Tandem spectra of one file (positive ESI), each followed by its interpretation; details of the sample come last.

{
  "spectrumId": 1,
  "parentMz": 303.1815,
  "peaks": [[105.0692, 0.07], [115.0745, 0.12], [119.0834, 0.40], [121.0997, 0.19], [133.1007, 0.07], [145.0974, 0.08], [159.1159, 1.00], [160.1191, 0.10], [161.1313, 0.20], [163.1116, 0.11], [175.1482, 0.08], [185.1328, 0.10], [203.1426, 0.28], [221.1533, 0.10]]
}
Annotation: By mass alone: 161.1313 C12H17+, 159.1159 C12H15+, 133.1007 C10H13+, 121.0997 C9H13+, 115.0745 C6H11O2+, 105.0692 C8H9+. RT = 3.3 min

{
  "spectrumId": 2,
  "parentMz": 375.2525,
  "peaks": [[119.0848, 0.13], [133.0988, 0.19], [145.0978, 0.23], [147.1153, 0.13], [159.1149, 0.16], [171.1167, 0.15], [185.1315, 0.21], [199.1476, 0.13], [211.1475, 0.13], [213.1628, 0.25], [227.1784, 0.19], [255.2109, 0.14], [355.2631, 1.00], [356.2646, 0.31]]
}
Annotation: By mass alone: 147.1153 C11H15+, 119.0848 C9H11+. RT = 4.5 min

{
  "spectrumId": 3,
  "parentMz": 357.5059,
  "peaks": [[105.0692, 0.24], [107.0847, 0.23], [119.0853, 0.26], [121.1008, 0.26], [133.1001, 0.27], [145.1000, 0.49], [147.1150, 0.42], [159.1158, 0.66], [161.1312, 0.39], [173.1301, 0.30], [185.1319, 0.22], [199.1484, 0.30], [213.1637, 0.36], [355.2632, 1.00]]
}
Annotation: By mass alone: 147.1150 C11H15+, 145.1000 C11H13+, 133.1001 C10H13+, 121.1008 C9H13+, 119.0853 C9H11+, 107.0847 C8H11+, 105.0692 C8H9+. RT = 4.8 min

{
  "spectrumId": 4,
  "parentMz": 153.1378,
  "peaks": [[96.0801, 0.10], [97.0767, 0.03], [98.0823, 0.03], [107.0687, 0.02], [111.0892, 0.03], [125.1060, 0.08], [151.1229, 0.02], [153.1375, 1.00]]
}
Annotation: The ion is C9H17N2+. Class: Azepanes. This scan alone may not settle the call. (p = 0.92). RT = 12.2 min.
Peaks:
  96.0801 C6H10N+ (loss of C3H7N)
  125.1060 C7H13N2+ (loss of C2H4)
  153.1375 C9H17N2+ precursor

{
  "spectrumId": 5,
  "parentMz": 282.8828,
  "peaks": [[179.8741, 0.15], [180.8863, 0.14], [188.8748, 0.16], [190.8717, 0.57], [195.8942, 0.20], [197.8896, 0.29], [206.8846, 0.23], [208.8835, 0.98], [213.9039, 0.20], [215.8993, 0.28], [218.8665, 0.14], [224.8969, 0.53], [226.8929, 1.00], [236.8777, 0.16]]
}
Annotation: Reads as inorganic or metal-containing ion. (p = 0.80). RT = 12.3 min

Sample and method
Sample origin: Mus musculus
Instrument: maXis
Study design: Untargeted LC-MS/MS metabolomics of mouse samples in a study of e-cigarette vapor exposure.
Preparation in this study: Standard methanol extraction; Bruker maXis Impact, C18 reversed-phase UHPLC, positive-mode LC-MS/MS, 12 min gradient, 5 uL injection.
Method: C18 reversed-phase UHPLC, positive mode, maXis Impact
Extract: methanol
Data set: SEED - - E-cig
